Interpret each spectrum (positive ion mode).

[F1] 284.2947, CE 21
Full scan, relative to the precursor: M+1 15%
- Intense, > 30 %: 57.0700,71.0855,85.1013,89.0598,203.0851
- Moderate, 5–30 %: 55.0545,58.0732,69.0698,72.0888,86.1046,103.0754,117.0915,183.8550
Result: Ion formula C18H38NO+; adduct and structure open. Some main peaks are unassigned, so the spectrum may be mixed. Elutes at 5.7 min.

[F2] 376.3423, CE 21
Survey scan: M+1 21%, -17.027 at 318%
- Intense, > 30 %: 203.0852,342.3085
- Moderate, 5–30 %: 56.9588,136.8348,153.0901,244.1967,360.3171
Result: Best ion formula, uncertain: C21H46NO4+. Elutes at 5.6 min.

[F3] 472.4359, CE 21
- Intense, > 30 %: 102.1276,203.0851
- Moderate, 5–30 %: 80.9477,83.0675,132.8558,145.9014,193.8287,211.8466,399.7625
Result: Candidate ion formulas, none certain: C28H58NO4+ 0.78. Elutes at 5.7 min.

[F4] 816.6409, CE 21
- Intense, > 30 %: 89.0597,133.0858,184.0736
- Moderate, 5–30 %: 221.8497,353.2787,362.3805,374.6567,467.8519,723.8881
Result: No annotation. Elutes at 5.7 min.

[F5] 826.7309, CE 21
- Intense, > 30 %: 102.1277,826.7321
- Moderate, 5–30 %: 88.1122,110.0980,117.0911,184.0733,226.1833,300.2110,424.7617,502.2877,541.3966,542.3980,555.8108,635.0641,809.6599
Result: No annotation. Elutes at 5.7 min.

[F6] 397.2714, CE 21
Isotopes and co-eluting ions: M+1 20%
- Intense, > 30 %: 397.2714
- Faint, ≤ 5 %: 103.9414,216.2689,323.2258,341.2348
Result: Ion formula C21H42KO4+; adduct and structure open. This ion alone may not settle the call. Elutes at 5.6 min.

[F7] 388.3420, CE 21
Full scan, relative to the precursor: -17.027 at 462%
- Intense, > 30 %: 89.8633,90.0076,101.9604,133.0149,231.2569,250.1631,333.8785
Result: Ion formula C22H46NO4+; adduct and structure open. This ion alone may not settle the call. Some main peaks are unassigned, so the spectrum may be mixed. Elutes at 5.8 min.

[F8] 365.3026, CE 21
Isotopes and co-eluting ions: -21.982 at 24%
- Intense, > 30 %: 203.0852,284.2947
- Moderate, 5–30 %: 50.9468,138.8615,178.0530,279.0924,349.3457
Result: Ion formula C21H42NaO3+; adduct and structure open. This ion alone may not settle the call. Some main peaks are unassigned, so the spectrum may be mixed. Elutes at 5.7 min.

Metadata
Source: Homo sapiens; human cytomegalovirus
MS platform: Thermo Orbitrap Exploris 240
Dose: 100 ug/mL
Treatment: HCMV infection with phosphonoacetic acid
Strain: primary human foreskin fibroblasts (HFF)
Material: cultured primary fibroblast cells
Time: 72 hours post infection
Method: positive mode, reversed phase C18
Dataset: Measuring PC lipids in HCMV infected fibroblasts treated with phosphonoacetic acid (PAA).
